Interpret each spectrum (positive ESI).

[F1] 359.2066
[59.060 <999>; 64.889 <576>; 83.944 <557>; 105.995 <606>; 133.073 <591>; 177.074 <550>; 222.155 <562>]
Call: Ion formula probably C18H31O7+. Another ion of the same compound would help confirm this. Some main peaks are unassigned, so the spectrum may be mixed. The spectrum may be mixed. RT 0.5 min. CE 30.

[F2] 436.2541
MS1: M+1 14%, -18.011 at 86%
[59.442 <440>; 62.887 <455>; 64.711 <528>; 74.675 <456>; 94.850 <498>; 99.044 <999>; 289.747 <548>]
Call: Ion formula probably C20H38NO9+. A better scan would help confirm this. Some main peaks are unassigned, so the spectrum may be mixed. RT 0.6 min. CE 30.

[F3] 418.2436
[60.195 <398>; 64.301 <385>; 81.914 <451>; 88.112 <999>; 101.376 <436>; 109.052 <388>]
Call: Ion formula probably C20H36NO8+. A better scan would help confirm this. Some main peaks are unassigned, so the spectrum may be mixed. The spectrum may be mixed. RT 0.6 min. CE 30.

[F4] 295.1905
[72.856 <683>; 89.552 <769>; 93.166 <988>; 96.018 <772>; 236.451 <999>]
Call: Ion formula probably C17H27O4+. A better scan would help confirm this. The spectrum may be mixed. RT 0.6 min. CE 30.

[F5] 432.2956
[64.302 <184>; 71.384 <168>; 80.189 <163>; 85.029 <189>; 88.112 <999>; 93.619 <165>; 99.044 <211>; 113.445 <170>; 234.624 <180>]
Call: Ion formula probably C22H42NO7+. A better scan would help confirm this. The spectrum may be mixed. RT 0.6 min. CE 30.

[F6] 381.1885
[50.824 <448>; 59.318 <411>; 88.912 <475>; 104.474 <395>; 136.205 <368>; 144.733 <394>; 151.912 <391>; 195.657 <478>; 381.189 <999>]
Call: Ion formula probably C18H30NaO7+. Another ion of the same compound would help confirm this. Some main peaks are unassigned, so the spectrum may be mixed. The spectrum may be mixed. RT 0.5 min. CE 30.

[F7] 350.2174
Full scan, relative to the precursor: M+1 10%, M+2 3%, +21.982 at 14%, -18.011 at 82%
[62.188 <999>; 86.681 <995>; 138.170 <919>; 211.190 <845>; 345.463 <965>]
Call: Ion formula C16H32NO7+; adduct and structure open. A better scan would help confirm this. Some main peaks are unassigned, so the spectrum may be mixed. RT 0.6 min. CE 30.

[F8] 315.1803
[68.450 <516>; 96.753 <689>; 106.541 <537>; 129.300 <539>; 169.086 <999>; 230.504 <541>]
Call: Ion formula probably C16H27O6+. Another ion of the same compound would help confirm this. Some main peaks are unassigned, so the spectrum may be mixed. The spectrum may be mixed. RT 0.5 min. CE 30.

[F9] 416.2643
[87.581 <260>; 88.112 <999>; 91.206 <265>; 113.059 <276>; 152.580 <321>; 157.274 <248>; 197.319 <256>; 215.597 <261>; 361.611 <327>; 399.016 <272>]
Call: Ion formula probably C21H38NO7+. Another ion of the same compound would help confirm this. Some main peaks are unassigned, so the spectrum may be mixed. The spectrum may be mixed. RT 0.6 min. CE 30.

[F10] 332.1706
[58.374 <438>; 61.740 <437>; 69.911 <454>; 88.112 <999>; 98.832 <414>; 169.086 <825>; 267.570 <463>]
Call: Ion formula probably C15H26NO7+. A better scan would help confirm this. Some main peaks are unassigned, so the spectrum may be mixed. The spectrum may be mixed. RT 0.5 min. CE 30.

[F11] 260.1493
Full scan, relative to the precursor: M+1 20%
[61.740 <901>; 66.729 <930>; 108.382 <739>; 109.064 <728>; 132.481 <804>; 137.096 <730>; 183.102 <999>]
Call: Main product ions: 183.102 C10H15O3+, 137.096 C9H13O+. Ion formula C12H22NO5+; adduct and structure open. Some main peaks are unassigned, so the spectrum may be mixed. RT 0.6 min. CE 30.

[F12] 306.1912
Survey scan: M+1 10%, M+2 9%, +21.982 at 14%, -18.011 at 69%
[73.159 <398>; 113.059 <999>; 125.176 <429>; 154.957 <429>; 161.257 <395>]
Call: Ion formula C14H28NO6+; adduct and structure open. A better scan would help confirm this. Some main peaks are unassigned, so the spectrum may be mixed. RT 0.6 min. CE 30.

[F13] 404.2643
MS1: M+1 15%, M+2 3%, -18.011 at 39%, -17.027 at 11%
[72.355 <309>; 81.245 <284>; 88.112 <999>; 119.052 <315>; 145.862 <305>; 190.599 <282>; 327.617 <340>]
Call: Ion formula probably C20H38NO7+. A better scan would help confirm this. Some main peaks are unassigned, so the spectrum may be mixed. RT 0.6 min. CE 30.

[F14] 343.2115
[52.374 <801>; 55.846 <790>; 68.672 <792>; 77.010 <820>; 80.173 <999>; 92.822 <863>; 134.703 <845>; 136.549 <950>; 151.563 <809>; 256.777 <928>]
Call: Ion formula probably C18H31O6+. A better scan would help confirm this. Some main peaks are unassigned, so the spectrum may be mixed. The spectrum may be mixed. RT 0.5 min. CE 30.

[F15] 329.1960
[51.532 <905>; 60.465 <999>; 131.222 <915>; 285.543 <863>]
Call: Ion formula probably C17H29O6+. Another ion of the same compound would help confirm this. Some main peaks are unassigned, so the spectrum may be mixed. The spectrum may be mixed. RT 0.5 min. CE 30.

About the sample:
Organism or sample type: Caenorhabditis elegans
MS platform: Thermo Orbitrap ID-X Tribrid
This injection: material: whole worms (day 1 adults); method: positive mode lipidomics, C18; genotype: osm-8(dr170) mutant; time: day 1 adult; medium: NGM plates with OP50, 51 mM NaCl; chromatography: Reversed phase; Thermo Accucore Vanquish C18+ UHPLC (100 x 2.1mm, 1.5um)
Title: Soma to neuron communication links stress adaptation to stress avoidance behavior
